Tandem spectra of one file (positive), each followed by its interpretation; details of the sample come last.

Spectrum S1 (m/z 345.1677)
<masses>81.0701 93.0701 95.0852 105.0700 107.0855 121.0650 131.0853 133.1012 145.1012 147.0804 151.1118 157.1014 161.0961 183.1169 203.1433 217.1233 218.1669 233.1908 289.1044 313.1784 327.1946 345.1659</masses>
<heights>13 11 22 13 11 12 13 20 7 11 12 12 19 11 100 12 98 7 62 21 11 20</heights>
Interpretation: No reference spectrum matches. No formula scored well. Low-mass fragments fit 157.1014 C12H13+, 151.1118 C10H15O+, 145.1012 C11H13+, 133.1012 C10H13+, 131.0853 C10H11+, 121.0650 C8H9O+, 107.0855 C8H11+, 105.0700 C8H9+, 95.0852 C7H11+, 93.0701 C7H9+, 81.0701 C6H9+. Retention 10.3 min.

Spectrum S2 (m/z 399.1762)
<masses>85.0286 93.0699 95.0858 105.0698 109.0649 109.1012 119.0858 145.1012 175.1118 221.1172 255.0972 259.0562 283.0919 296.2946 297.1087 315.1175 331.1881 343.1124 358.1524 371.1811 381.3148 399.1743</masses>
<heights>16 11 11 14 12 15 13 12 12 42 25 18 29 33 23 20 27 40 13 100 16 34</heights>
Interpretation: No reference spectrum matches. No formula scored well. Low-mass fragments fit 145.1012 C11H13+, 119.0858 C9H11+, 109.1012 C8H13+, 109.0649 C7H9O+, 105.0698 C8H9+, 95.0858 C7H11+, 93.0699 C7H9+, 85.0286 C4H5O2+. Retention 10.3 min.

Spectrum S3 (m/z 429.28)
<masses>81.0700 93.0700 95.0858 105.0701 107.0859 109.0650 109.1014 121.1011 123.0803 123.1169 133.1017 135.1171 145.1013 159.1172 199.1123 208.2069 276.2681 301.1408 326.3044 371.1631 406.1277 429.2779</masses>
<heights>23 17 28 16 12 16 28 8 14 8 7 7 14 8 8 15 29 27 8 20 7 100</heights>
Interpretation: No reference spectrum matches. No formula scored well. Low-mass fragments fit 159.1172 C12H15+, 145.1013 C11H13+, 135.1171 C10H15+, 133.1017 C10H13+, 123.1169 C9H15+, 121.1011 C9H13+, 109.1014 C8H13+, 109.0650 C7H9O+, 107.0859 C8H11+, 105.0701 C8H9+, 95.0858 C7H11+, 93.0700 C7H9+, 81.0700 C6H9+. Retention 10.3 min.

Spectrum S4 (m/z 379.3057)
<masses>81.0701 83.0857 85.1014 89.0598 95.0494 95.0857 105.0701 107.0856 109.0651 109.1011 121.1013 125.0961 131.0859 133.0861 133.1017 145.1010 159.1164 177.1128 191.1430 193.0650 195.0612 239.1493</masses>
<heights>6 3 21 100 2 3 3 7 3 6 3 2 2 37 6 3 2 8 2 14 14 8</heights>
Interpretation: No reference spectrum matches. No formula scored well. Low-mass fragments fit 133.1017 C10H13+, 133.0861 C6H13O3+, 109.1011 C8H13+, 107.0856 C8H11+, 89.0598 C4H9O2+, 85.1014 C6H13+, 81.0701 C6H9+. Retention 10.4 min.

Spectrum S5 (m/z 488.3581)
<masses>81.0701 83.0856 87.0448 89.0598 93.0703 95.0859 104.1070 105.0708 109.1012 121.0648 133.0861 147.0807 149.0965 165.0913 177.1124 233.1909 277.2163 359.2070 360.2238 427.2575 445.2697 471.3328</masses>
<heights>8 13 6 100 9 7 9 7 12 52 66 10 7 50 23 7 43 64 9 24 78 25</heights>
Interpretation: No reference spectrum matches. No formula scored well. Low-mass fragments fit 149.0965 C10H13O+, 133.0861 C6H13O3+, 121.0648 C8H9O+, 109.1012 C8H13+, 104.1070 C5H14NO+, 95.0859 C7H11+, 93.0703 C7H9+, 89.0598 C4H9O2+, 87.0448 C4H7O2+, 83.0856 C6H11+, 81.0701 C6H9+. Retention 10.4 min.

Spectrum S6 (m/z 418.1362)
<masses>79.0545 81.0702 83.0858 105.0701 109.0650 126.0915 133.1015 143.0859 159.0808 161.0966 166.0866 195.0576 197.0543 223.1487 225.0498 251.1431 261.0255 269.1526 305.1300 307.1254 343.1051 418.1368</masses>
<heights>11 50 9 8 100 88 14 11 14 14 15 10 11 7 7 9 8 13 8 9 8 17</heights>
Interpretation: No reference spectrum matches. No formula scored well. Low-mass fragments fit 143.0859 C11H11+, 133.1015 C10H13+, 126.0915 C7H12NO+, 109.0650 C7H9O+, 105.0701 C8H9+, 83.0858 C6H11+, 81.0702 C6H9+, 79.0545 C6H7+. Retention 10.5 min.

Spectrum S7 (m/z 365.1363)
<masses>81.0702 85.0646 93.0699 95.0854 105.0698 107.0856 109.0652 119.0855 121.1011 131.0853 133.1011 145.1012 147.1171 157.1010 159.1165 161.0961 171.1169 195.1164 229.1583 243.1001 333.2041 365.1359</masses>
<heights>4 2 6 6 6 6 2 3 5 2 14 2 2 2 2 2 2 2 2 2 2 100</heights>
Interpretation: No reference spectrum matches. No formula scored well. Low-mass fragments fit 171.1169 C13H15+, 159.1165 C12H15+, 157.1010 C12H13+, 147.1171 C11H15+, 145.1012 C11H13+, 133.1011 C10H13+, 131.0853 C10H11+, 121.1011 C9H13+, 119.0855 C9H11+, 109.0652 C7H9O+, 107.0856 C8H11+, 105.0698 C8H9+, 95.0854 C7H11+, 93.0699 C7H9+, 81.0702 C6H9+. Retention 10.5 min.

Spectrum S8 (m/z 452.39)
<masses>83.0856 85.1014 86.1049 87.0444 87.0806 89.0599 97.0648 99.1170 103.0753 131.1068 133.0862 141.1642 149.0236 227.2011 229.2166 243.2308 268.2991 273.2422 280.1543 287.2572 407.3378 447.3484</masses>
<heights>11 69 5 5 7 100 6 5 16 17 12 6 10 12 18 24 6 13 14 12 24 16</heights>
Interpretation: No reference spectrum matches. No formula scored well. Low-mass fragments fit 141.1642 C10H21+, 133.0862 C6H13O3+, 131.1068 C7H15O2+, 103.0753 C5H11O2+, 97.0648 C6H9O+, 89.0599 C4H9O2+, 87.0806 C5H11O+, 87.0444 C4H7O2+, 85.1014 C6H13+, 83.0856 C6H11+. Retention 10.8 min.

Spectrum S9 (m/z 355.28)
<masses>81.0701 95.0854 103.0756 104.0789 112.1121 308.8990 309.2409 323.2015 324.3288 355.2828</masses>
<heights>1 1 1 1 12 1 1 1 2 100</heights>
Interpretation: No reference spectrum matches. No formula scored well. Low-mass fragments fit 112.1121 C7H14N+, 103.0756 C5H11O2+, 95.0854 C7H11+, 81.0701 C6H9+. Retention 11.0 min.

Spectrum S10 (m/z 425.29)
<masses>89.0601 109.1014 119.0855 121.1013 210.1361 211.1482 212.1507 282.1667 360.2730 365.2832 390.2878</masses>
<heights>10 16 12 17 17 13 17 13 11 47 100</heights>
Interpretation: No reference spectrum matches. No formula scored well. Low-mass fragments fit 121.1013 C9H13+, 119.0855 C9H11+, 109.1014 C8H13+, 89.0601 C4H9O2+. Retention 11.2 min.

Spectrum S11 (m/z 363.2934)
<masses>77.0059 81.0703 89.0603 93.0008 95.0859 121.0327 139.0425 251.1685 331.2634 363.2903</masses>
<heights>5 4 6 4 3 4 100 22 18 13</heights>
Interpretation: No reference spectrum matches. No formula scored well. Low-mass fragments fit 89.0603 C4H9O2+. Retention 11.3 min.

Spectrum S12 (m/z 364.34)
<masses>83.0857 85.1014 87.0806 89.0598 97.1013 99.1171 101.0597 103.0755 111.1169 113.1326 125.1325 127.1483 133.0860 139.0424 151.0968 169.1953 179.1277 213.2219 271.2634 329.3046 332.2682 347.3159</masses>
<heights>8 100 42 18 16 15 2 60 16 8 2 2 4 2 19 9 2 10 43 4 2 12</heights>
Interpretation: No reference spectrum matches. No formula scored well. Low-mass fragments fit 151.0968 C6H15O4+, 113.1326 C8H17+, 111.1169 C8H15+, 103.0755 C5H11O2+, 99.1171 C7H15+, 97.1013 C7H13+, 89.0598 C4H9O2+, 87.0806 C5H11O+, 85.1014 C6H13+, 83.0857 C6H11+. Retention 11.3 min.

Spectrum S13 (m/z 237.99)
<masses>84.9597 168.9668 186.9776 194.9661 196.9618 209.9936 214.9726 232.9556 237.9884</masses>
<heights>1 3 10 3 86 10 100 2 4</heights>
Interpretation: Likely inorganic or metal-containing ion. (p = 0.80). Retention 13.7 min.

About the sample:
Source given for the study: Pseudonitzschia
Mass spectrometer: Q-Exactive
Setting: coastal seawater site
Extract: unfiltered
Material: coastal seawater dissolved organic matter
Project: Pseudonitzschia Metabolomes
